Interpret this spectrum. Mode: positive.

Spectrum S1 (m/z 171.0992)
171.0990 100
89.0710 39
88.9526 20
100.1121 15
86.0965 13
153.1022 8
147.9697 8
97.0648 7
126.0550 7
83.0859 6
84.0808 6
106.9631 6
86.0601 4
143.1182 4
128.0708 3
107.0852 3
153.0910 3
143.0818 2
Small ions: 143.0818 C6H11N2O2+, 128.0708 C6H10NO2+, 126.0550 C6H8NO2+, 97.0648 C6H9O+. Eluted at 91 s.

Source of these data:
Organism: Homo sapiens
Mass spectrometer: Q Exactive
Run details: extract: methanol-water (1:1); clinical group: no disease reported; material: tooth powder; method: C18 reverse phase, ESI positive, Q Exactive
Title: phase2 1000 teeth
MassIVE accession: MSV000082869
